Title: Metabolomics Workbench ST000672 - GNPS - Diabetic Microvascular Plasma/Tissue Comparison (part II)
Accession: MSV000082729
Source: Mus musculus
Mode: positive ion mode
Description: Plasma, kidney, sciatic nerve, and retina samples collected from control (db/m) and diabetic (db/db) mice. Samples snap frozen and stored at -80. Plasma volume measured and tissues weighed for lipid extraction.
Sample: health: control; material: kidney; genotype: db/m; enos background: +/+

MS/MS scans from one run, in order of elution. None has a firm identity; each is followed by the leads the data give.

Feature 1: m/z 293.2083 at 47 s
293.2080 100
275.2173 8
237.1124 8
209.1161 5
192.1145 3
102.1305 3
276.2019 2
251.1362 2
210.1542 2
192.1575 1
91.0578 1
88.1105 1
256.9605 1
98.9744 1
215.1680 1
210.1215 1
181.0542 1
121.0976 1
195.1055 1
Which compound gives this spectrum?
Composition C16H30NaO3+; not identified further. Another ion of the same compound would help confirm this.

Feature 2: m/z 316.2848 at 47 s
281.2467 100 C18H33O2+ (loss of H2O + NH3)
299.2604 56 C18H35O3+ (loss of NH3)
263.2364 45 C18H31O+ (loss of 2 H2O + NH3)
316.2851 21 C18H38NO3+ (precursor)
151.1516 17
123.1155 15
299.1720 15
281.2188 12
161.1268 12
149.1370 10
299.2103 9
88.1110 9
121.1007 9 C9H13+
95.0871 9
253.2117 8
109.1031 8
256.9632 7
67.0551 7 C5H7+
255.9716 7
245.2266 7 C18H29+ (loss of H9NO3)
235.2372 6
97.1049 6
137.1333 5 C10H17+
71.0877 4
107.0820 4
102.1283 4
135.1196 4
69.0731 4
203.1827 4
What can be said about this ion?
Composition C18H38NO3+; not identified further. Class: Fatty Acyls. A better scan would help confirm this. Confidence 0.92.
Candidates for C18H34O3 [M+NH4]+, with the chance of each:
  12-Oxooctadecanoic acid, CCCCCCC(=O)CCCCCCCCCCC(=O)O: 0.29
  10-Oxooctadecanoic acid, CCCCCCCCC(=O)CCCCCCCCC(=O)O: 0.09
  9-Oxooctadecanoic acid, CCCCCCCCCC(=O)CCCCCCCC(=O)O: 0.05
  8-oxo-octadecanoic acid, CCCCCCCCCCC(=O)CCCCCCC(=O)O: 0.03
  other: 0.54

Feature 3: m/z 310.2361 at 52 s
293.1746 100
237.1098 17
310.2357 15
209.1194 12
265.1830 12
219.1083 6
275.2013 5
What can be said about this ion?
Best ion formula, uncertain: C18H32NO3+. Some main peaks are unassigned, so the spectrum may be mixed.

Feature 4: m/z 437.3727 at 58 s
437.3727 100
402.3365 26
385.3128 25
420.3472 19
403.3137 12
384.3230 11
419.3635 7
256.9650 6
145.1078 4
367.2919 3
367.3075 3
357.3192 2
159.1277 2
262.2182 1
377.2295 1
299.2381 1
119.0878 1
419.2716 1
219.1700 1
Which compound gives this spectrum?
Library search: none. Candidate ion formulas, none certain: C26H49N2O3+, score 0.93. Top candidate: [M+H]+ of C26H48N2O3. Under C26H49N2O3+: main product ions: 420.3472 C26H46NO3+, 419.3635 C26H47N2O2+, 402.3365 C26H44NO2+, 262.2182 C17H28NO+, 219.1700 C10H23N2O3+. Losses from the precursor: NH3 to 420.3472, H2O to 419.3635, H2O + NH3 to 402.3365.

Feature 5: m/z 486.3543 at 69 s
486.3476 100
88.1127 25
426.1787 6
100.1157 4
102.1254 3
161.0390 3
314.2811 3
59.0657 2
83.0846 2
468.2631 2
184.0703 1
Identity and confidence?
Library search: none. Candidate ion formulas, none certain: C30H48NO4+, score 0.16. Fragments with one fitting formula: 88.1127 C5H14N+, 83.0846 C6H11+.

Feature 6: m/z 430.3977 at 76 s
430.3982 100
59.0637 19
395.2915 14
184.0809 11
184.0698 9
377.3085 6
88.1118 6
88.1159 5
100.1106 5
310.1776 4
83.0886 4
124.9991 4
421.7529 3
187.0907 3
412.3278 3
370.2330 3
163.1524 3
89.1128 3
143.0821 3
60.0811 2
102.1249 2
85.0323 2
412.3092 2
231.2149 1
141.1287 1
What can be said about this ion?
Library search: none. No confident formula. Fragments with one fitting formula: 88.1118 C5H14N+, 60.0811 C3H10N+.

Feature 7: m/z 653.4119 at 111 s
653.4097 100 C31H62N2O10P+ (precursor)
618.3705 35
184.0744 28
496.3385 23 C24H51NO7P+
635.3948 10
636.3830 5 C31H59NO10P+ (loss of NH3)
282.2801 4 C18H36NO+
595.3741 3 C28H56N2O9P+ (loss of C3H6O)
594.3366 2 C28H53NO10P+ (loss of C3H9N)
566.3638 2
478.3317 2 C24H49NO6P+
300.2878 2 C18H38NO2+
609.4002 1
Best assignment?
Best ion formula, uncertain: C31H62N2O10P+. Confidence 0.70.

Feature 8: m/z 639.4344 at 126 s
639.4307 100 C31H64N2O9P+ (precursor)
604.3938 53 C31H59NO8P+ (loss of H2O + NH3)
482.3595 41 C24H53NO6P+
184.0736 37
621.4213 11 C31H62N2O8P+ (loss of H2O)
622.4091 7 C31H61NO9P+ (loss of NH3)
595.4144 2
Annotation?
Best ion formula, uncertain: C31H64N2O9P+.
